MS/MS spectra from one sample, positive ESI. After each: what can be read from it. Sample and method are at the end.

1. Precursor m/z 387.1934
294.1516 Th, 100 <C16H24NO2S+ (C2H7NO3 lost)>
208.1692 Th, 96 <C13H22NO+>
266.1567 Th, 40 <C15H24NOS+>
179.0482 Th, 23
387.1929 Th, 19 <C18H31N2O5S+ precursor>
204.0303 Th, 18
248.1643 Th, 18 <C15H22NO2+>
70.0651 Th, 15 <C4H8N+>
162.0215 Th, 14 <C5H8NO3S+>
57.0701 Th, 13 <C4H9+>
86.0962 Th, 13 <C5H12N+>
209.1532 Th, 12 <C13H21O2+>
145.0605 Th, 11 <C5H9N2O3+>
116.0162 Th, 10 <C4H6NOS+>
58.9952 Th, 10 <C2H3S+>
81.0697 Th, 10 <C6H9+>
71.0854 Th, 10 <C5H11+>
369.1829 Th, 9 <C18H29N2O4S+ (H2O lost)>
141.1271 Th, 9 <C9H17O+>
76.0215 Th, 9 <C2H6NS+>
67.0543 Th, 9 <C5H7+>
225.1302 Th, 9 <C13H21OS+>
93.0697 Th, 7 <C7H9+>
72.0807 Th, 7 <C4H10N+>
70.0287 Th, 7 <C3H4NO+>
139.0208 Th, 6 <C7H7OS+>
345.9272 Th, 6
226.1794 Th, 6 <C13H24NO2+>
ID: Ion formula probably C18H31N2O5S+. Eluted at 2.6 min.

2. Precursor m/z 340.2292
81.0698 Th, 100 <C6H9+>
136.0425 Th, 36 <C4H10NO2S+ from *SCC(N)C(=O)OC>
95.0853 Th, 33 <C7H11+>
121.1010 Th, 20 <C9H13+>
149.1323 Th, 14 <C11H17+>
93.0697 Th, 13 <C7H9+>
69.0699 Th, 13 <C5H9+ from *CC=C(C)C>
109.1010 Th, 12 <C8H13+>
67.0543 Th, 10 <C5H7+>
340.2308 Th, 10 <C19H34NO2S+ precursor>
107.0853 Th, 10 <C8H11+>
79.0541 Th, 8 <C6H7+>
137.1322 Th, 8 <C10H17+ from *CC=C(C)CCC=C(C)C>
135.1165 Th, 7 <C10H15+>
76.0214 Th, 7 <C2H6NS+>
123.1165 Th, 7 <C9H15+ from *C=C(C)CCC=C(C)C>
119.0159 Th, 7 <C4H7O2S+>
203.0270 Th, 5
58.9952 Th, 5 <C2H3S+>
55.0544 Th, 4
70.0650 Th, 3
86.9898 Th, 3
57.0700 Th, 3
83.0853 Th, 3
91.0540 Th, 2
205.1947 Th, 2
236.2367 Th, 2
72.0806 Th, 2
ID: [M+H]+ of C19H33NO2S, probably S-[(2E,6E)-farnesyl]-cysteine methyl ester, COC(=O)C(N)CSCC=C(C)CCC=C(C)CCC=C(C)C. Class: Prenol lipids. Eluted at 2.8 min.
Chance of each structure for C19H33NO2S [M+H]+: S-[(2E,6E)-farnesyl]-cysteine methyl ester, COC(=O)C(N)CSCC=C(C)CCC=C(C)CCC=C(C)C, p=0.76; something else, p=0.24

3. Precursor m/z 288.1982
288.1985 Th, 100 <C15H30NO2S+ precursor>
106.0860 Th, 49 <C4H12NO2+>
88.0755 Th, 36 <C4H10NO+>
271.1718 Th, 24 <C15H27O2S+ (NH3 lost)>
57.0700 Th, 24 <C4H9+>
184.2055 Th, 23 <C12H26N+>
70.0650 Th, 23 <C4H8N+>
58.9951 Th, 18 <C2H3S+>
87.0261 Th, 18 <C4H7S+>
55.0544 Th, 17 <C4H7+>
95.0853 Th, 16 <C7H11+>
69.0698 Th, 15 <C5H9+>
81.0697 Th, 14 <C6H9+>
67.0542 Th, 13 <C5H7+>
242.1927 Th, 12 <C14H28NS+ (CH2O2 lost)>
83.0853 Th, 12 <C6H11+>
71.0854 Th, 11 <C5H11+>
76.0214 Th, 10 <C2H6NS+>
109.1009 Th, 10 <C8H13+>
86.0962 Th, 8 <C5H12N+>
101.0417 Th, 7 <C5H9S+>
86.9897 Th, 7 <C3H3OS+>
97.1009 Th, 6 <C7H13+>
116.0523 Th, 5 <C5H10NS+>
105.0002 Th, 4 <C3H5O2S+>
85.1009 Th, 4 <C6H13+>
129.1017 Th, 4
270.2785 Th, 4
ID: Tentatively 2-undecyl-1,3-thiazolidine-4-carboxylic Acid, CCCCCCCCCCCC1NC(C(=O)O)CS1 or a related isomer (C15H29NO2S, [M+H]+). Class: Carboxylic acids and derivatives. Eluted at 2.9 min.
Chance of each structure for C15H29NO2S [M+H]+: 2-undecyl-1,3-thiazolidine-4-carboxylic Acid, CCCCCCCCCCCC1NC(C(=O)O)CS1, p=0.56; 2-undecan-2-yl-1,3-thiazolidine-4-carboxylic acid, CCCCCCCCCC(C)C1NC(C(=O)O)CS1, p=0.03; something else, p=0.41

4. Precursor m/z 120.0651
103.0540 Th, 100
74.0599 Th, 95 <C3H8NO+ (CH2O2 lost)>
56.0497 Th, 56 <C3H6N+ (CH2O2 + H2O lost)>
93.0697 Th, 25
102.0548 Th, 23 <C4H8NO2+ (H2O lost)>
91.0540 Th, 10
60.0445 Th, 8 <C2H6NO+ (C2H4O2 lost)>
84.0441 Th, 4
95.0488 Th, 3
118.0647 Th, 3
57.0336 Th, 2
ID: Ion C4H10NO3+, likely [M+H]+ of C4H9NO3; structure open. Class: Carboxylic acids and derivatives. Eluted at 3.1 min.
Chance of each structure for C4H9NO3 [M+H]+: threonine, CC(O)C(N)C(=O)O, p=0.47; O=C(O)CNCCO, p=0.07; something else, p=0.46

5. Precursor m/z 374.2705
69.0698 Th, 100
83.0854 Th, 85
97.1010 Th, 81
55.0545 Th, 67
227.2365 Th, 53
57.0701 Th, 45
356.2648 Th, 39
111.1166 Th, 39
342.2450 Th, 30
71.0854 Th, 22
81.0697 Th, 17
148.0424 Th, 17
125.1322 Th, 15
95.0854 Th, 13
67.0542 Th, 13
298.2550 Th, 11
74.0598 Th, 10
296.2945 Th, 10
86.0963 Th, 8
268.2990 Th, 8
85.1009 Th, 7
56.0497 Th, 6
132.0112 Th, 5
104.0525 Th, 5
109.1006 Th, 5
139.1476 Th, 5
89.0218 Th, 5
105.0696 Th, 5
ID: Precursor loses CH4O to 342.2450. Low-mass fragments fit 125.1322 C9H17+, 111.1166 C8H15+, 109.1006 C8H13+, 97.1010 C7H13+, 95.0854 C7H11+, 86.0963 C5H12N+, 85.1009 C6H13+, 83.0854 C6H11+, 81.0697 C6H9+, 74.0598 C3H8NO+, 71.0854 C5H11+, 69.0698 C5H9+, 67.0542 C5H7+, 57.0701 C4H9+, 56.0497 C3H6N+, 55.0545 C4H7+. Tentative formulas, best first: C20H40NO3S+ 0.44. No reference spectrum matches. Eluted at 3.2 min.

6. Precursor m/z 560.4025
104.1067 Th, 100 <C5H14NO+>
86.0962 Th, 35 <C5H12N+>
501.3344 Th, 31
560.4060 Th, 31 <C28H60NNaO6P+ precursor>
146.9813 Th, 8 <C2H5NaO4P+>
71.0728 Th, 7
60.0809 Th, 6 <C3H10N+>
124.9994 Th, 5
184.0730 Th, 3
ID: Probably LPC O-20:0, C28H60NO6P, as [M+Na]+. Eluted at 3.3 min.

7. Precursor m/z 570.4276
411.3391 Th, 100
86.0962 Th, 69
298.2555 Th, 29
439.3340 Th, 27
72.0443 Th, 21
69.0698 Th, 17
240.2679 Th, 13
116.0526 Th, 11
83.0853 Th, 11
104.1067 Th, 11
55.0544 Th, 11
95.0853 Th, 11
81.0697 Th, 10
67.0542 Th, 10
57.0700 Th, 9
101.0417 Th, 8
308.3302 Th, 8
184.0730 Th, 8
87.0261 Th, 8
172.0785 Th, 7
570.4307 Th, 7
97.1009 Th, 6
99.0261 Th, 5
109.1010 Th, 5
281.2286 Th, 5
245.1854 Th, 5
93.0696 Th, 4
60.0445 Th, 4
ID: Low-mass fragments fit 109.1010 C8H13+, 104.1067 C5H14NO+, 97.1009 C7H13+, 95.0853 C7H11+, 86.0962 C5H12N+, 83.0853 C6H11+, 81.0697 C6H9+, 72.0443 C3H6NO+, 69.0698 C5H9+, 67.0542 C5H7+, 57.0700 C4H9+, 55.0544 C4H7+. Formula: undetermined. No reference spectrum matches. Eluted at 3.4 min.

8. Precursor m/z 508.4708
104.1067 Th, 100 <C5H14NO+>
262.2523 Th, 85 <C18H32N+>
86.0962 Th, 47 <C5H12N+>
124.9996 Th, 31
184.0729 Th, 24
82.0649 Th, 20 <C5H8N+>
60.0809 Th, 14 <C3H10N+>
490.4608 Th, 10 <C32H60NO2+ (H2O lost)>
280.2628 Th, 8 <C18H34NO+>
56.0497 Th, 7 <C3H6N+>
71.0728 Th, 7
67.0542 Th, 7 <C5H7+>
55.0544 Th, 7 <C4H7+>
81.0697 Th, 6 <C6H9+>
98.9839 Th, 6
95.0854 Th, 6 <C7H11+>
250.2524 Th, 6 <C17H32N+>
69.0699 Th, 6 <C5H9+>
367.3198 Th, 6 <C23H43O3+>
264.2674 Th, 6 <C18H34N+>
79.0541 Th, 5 <C6H7+>
83.0853 Th, 4 <C6H11+>
181.0256 Th, 4
93.0696 Th, 4
96.0806 Th, 4
57.0700 Th, 4
336.3616 Th, 4
236.2366 Th, 4
ID: Tentatively the lipid Cer 32:2;O2 (C32H61NO3, [M+H]+). Eluted at 3.7 min.

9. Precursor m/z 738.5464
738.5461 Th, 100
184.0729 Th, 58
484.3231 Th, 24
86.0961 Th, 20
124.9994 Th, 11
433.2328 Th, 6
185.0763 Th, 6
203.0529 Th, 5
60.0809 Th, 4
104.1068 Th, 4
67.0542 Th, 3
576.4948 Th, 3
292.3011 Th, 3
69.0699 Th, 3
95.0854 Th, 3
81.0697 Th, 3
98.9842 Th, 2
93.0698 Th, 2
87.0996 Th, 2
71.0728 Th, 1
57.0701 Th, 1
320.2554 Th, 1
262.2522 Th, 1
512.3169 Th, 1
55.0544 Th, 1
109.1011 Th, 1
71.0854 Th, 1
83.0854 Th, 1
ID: Low-mass fragments fit 104.1068 C5H14NO+, 86.0961 C5H12N+, 67.0542 C5H7+, 60.0809 C3H10N+. Formula: undetermined. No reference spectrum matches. Eluted at 3.8 min.

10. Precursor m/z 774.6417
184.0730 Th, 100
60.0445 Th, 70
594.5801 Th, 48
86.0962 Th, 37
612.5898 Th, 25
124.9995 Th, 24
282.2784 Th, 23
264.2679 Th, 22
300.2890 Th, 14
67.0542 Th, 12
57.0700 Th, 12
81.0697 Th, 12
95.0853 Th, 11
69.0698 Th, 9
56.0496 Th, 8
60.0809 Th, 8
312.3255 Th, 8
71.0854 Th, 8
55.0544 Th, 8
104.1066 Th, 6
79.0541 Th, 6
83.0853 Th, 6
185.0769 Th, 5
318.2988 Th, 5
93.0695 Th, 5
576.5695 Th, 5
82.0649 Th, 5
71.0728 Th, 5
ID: Precursor loses C6H10O5 to 612.5898, C6H12O6 to 594.5801. Low-mass fragments fit 104.1066 C5H14NO+, 95.0853 C7H11+, 93.0695 C7H9+, 86.0962 C5H12N+, 83.0853 C6H11+, 82.0649 C5H8N+, 81.0697 C6H9+, 79.0541 C6H7+, 71.0854 C5H11+, 69.0698 C5H9+, 67.0542 C5H7+, 60.0809 C3H10N+, 60.0445 C2H6NO+, 57.0700 C4H9+, 56.0496 C3H6N+, 55.0544 C4H7+. Formula: undetermined. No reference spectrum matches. Eluted at 3.8 min.

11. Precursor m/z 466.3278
466.3282 Th, 100 <C23H49NO6P+ precursor>
294.3149 Th, 89 <C20H40N+>
312.3253 Th, 46 <C20H42NO+>
448.3176 Th, 32 <C23H47NO5P+ (H2O lost)>
104.1068 Th, 29 <C5H14NO+>
84.0806 Th, 26 <C5H10N+>
86.0963 Th, 25 <C5H12N+>
124.9996 Th, 19 <C2H6O4P+>
184.0731 Th, 13 <C5H15NO4P+>
98.9840 Th, 10 <H4O4P+>
72.0807 Th, 9 <C4H10N+>
55.0545 Th, 9 <C4H7+>
69.0699 Th, 8 <C5H9+>
155.0101 Th, 8 <C3H8O5P+>
56.0497 Th, 7 <C3H6N+>
57.0701 Th, 7 <C4H9+>
83.0854 Th, 6 <C6H11+>
181.0258 Th, 6 <C5H10O5P+>
70.0650 Th, 6 <C4H8N+>
60.0809 Th, 5 <C3H10N+>
67.0542 Th, 5 <C5H7+>
58.0653 Th, 5 <C3H8N+>
392.2918 Th, 5 <C20H43NO4P+ (C3H6O2 lost)>
95.0852 Th, 4 <C7H11+>
97.1010 Th, 4 <C7H13+>
71.0728 Th, 4
81.0697 Th, 4 <C6H9+>
240.0983 Th, 3
ID: Probably LPE O-18:1, C23H48NO6P, as [M+H]+. Eluted at 4.0 min.

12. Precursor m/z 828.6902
264.2680 Th, 100 <C18H34N+>
630.6166 Th, 23 <C42H80NO2+>
82.0650 Th, 20 <C5H8N+>
648.6291 Th, 12 <C42H82NO3+>
252.2680 Th, 11 <C17H34N+>
67.0542 Th, 7 <C5H7+>
282.2791 Th, 7 <C18H36NO+>
81.0698 Th, 6 <C6H9+>
292.2989 Th, 5 <C20H38N+>
69.0698 Th, 5 <C5H9+>
79.0542 Th, 5 <C6H7+>
95.0854 Th, 5 <C7H11+>
96.0807 Th, 5 <C6H10N+>
618.6162 Th, 5 <C41H80NO2+>
93.0698 Th, 4 <C7H9+>
184.0729 Th, 4
60.0445 Th, 4 <C2H6NO+>
632.6306 Th, 3
121.1006 Th, 3
86.0961 Th, 3
384.3813 Th, 2
83.0853 Th, 2
ID: Ion C48H94NO9+, likely [M+H]+ of C48H93NO9; structure open. Class: Sphingolipids. Eluted at 4.3 min.

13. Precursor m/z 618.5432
262.2523 Th, 100 <C18H32N+>
264.2680 Th, 86 <C18H34N+>
81.0697 Th, 43 <C6H9+>
67.0542 Th, 40 <C5H7+>
82.0649 Th, 39
95.0853 Th, 38 <C7H11+>
293.2464 Th, 23 <C19H33O2+>
79.0540 Th, 15 <C6H7+>
109.1009 Th, 14 <C8H13+>
600.5692 Th, 14
55.0544 Th, 13 <C4H7+>
93.0697 Th, 13 <C7H9+>
250.2523 Th, 12 <C17H32N+>
280.2635 Th, 11 <C18H34NO+>
56.0497 Th, 10
252.2685 Th, 8 <C17H34N+>
69.0696 Th, 8 <C5H9+>
107.0851 Th, 8 <C8H11+>
123.1164 Th, 8 <C9H15+>
104.1067 Th, 8
121.1008 Th, 7 <C9H13+>
96.0804 Th, 7
282.2787 Th, 7 <C18H36NO+>
83.0852 Th, 7 <C6H11+>
91.0538 Th, 6 <C7H7+>
135.1166 Th, 6 <C10H15+>
261.2202 Th, 5 <C18H29O+>
243.2094 Th, 5 <C18H27+>
ID: Ion formula probably C39H72NO4+. Eluted at 4.3 min.

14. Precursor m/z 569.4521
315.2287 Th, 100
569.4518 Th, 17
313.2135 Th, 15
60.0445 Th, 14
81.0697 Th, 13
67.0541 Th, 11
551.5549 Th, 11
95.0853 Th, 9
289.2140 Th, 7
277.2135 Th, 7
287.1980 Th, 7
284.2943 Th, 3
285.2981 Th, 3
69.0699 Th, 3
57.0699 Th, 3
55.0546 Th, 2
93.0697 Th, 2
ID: Low-mass fragments fit 95.0853 C7H11+, 81.0697 C6H9+, 67.0541 C5H7+, 60.0445 C2H6NO+. Formula: undetermined. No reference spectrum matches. Eluted at 4.3 min.

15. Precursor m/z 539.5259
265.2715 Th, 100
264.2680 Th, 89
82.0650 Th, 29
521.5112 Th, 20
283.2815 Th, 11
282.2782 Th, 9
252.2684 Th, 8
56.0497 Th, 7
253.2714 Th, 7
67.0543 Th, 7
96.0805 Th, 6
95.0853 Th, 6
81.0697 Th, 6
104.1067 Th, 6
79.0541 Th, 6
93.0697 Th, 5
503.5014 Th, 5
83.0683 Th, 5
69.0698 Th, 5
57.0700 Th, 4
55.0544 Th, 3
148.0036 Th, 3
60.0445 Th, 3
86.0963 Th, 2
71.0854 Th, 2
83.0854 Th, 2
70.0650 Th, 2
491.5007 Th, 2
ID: Low-mass fragments fit 104.1067 C5H14NO+, 96.0805 C6H10N+, 95.0853 C7H11+, 93.0697 C7H9+, 82.0650 C5H8N+, 81.0697 C6H9+, 79.0541 C6H7+, 67.0543 C5H7+, 56.0497 C3H6N+. Formula: undetermined. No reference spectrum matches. Eluted at 4.4 min.

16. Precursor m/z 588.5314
588.5322 Th, 100 <C36H71NNaO3+ precursor>
262.2522 Th, 82 <C18H32N+>
82.0649 Th, 17 <C5H8N+>
280.2628 Th, 10 <C18H34NO+>
250.2517 Th, 9 <C17H32N+>
81.0695 Th, 9 <C6H9+>
67.0540 Th, 7 <C5H7+>
55.0543 Th, 6 <C4H7+>
104.1067 Th, 6 <C5H14NO+>
96.0804 Th, 4 <C6H10N+>
95.0850 Th, 4 <C7H11+>
79.0539 Th, 3 <C6H7+>
262.2239 Th, 3
56.0497 Th, 2
86.0956 Th, 2
108.0804 Th, 2
306.2778 Th, 2
95.0728 Th, 2
93.0696 Th, 2
105.0702 Th, 2
109.1011 Th, 2
240.0203 Th, 2
155.1067 Th, 2
126.9589 Th, 2
378.3243 Th, 2
83.0852 Th, 2
ID: Tentatively the lipid Cer 36:1;O2 (C36H71NO3, [M+Na]+). This ion alone may not settle the call. Eluted at 4.5 min.

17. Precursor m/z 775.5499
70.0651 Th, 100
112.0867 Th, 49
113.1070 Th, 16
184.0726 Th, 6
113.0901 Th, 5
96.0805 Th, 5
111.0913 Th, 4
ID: Low-mass fragments fit 113.1070 C6H13N2+, 112.0867 C5H10N3+, 70.0651 C4H8N+. Commonly read as 70.0651 (proline immonium), though other structures fit. Formula: undetermined. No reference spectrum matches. Eluted at 4.7 min.

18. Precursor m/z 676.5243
282.2787 Th, 100 <C18H36NO+>
313.2730 Th, 98 <C19H37O3+>
264.2681 Th, 51 <C18H34N+>
290.2837 Th, 39 <C20H36N+>
57.0701 Th, 39 <C4H9+>
262.2522 Th, 36 <C18H32N+>
82.0649 Th, 34 <C5H8N+>
184.0735 Th, 33 <C5H15NO4P+>
292.2984 Th, 24 <C20H38N+>
67.0542 Th, 24 <C5H7+>
81.0697 Th, 22 <C6H9+>
95.0853 Th, 21 <C7H11+>
71.0855 Th, 19 <C5H11+>
364.2608 Th, 18 <C18H39NO4P+>
55.0544 Th, 16 <C4H7+>
86.0960 Th, 15 <C5H12N+>
56.0496 Th, 15 <C3H6N+>
69.0697 Th, 14 <C5H9+>
85.1010 Th, 13 <C6H13+>
266.2840 Th, 13 <C18H36N+>
72.0443 Th, 8 <C3H6NO+>
93.0697 Th, 8 <C7H9+>
79.0541 Th, 7 <C6H7+>
109.1011 Th, 6 <C8H13+>
121.1007 Th, 6 <C9H13+>
124.9994 Th, 6 <C2H6O4P+>
658.6555 Th, 5
250.2518 Th, 5 <C17H32N+>
ID: Ion formula probably C37H75NO7P+. Class: Glycerophospholipids. Eluted at 5.1 min.

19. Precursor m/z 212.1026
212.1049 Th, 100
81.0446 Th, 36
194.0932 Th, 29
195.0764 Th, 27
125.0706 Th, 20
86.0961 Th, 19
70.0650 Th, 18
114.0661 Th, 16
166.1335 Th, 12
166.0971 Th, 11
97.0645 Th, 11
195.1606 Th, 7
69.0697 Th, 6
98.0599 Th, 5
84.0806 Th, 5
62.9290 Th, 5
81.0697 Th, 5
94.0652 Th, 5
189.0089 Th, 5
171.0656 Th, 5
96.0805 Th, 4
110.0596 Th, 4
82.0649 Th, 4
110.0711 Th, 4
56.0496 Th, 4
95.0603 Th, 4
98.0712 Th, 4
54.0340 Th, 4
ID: Precursor loses NH3 to 195.0764, H2O to 194.0932, CH2O2 to 166.0971. Low-mass fragments fit 166.0971 C8H12N3O+, 125.0706 C6H9N2O+, 114.0661 C4H8N3O+, 110.0711 C5H8N3+, 110.0596 C6H8NO+, 98.0712 C4H8N3+, 98.0599 C5H8NO+, 97.0645 C6H9O+, 96.0805 C6H10N+, 95.0603 C5H7N2+, 94.0652 C6H8N+, 86.0961 C5H12N+, 84.0806 C5H10N+, 82.0649 C5H8N+, 81.0697 C6H9+, 81.0446 C4H5N2+, 70.0650 C4H8N+, 69.0697 C5H9+, 56.0496 C3H6N+, 54.0340 C3H4N+. Commonly read as 86.0961 (leucine or isoleucine immonium), 70.0650 (proline immonium), though other structures fit. Formula: undetermined. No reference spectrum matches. Eluted at 5.2 min.

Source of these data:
Sample origin: Mus musculus
Acquired on: Q Exactive
Time: 89 days
Stomach position: left
Material: stomach tissue
Health: uninfected
Method: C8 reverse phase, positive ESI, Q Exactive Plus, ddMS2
Study: Mice GIMap Stomach Positive
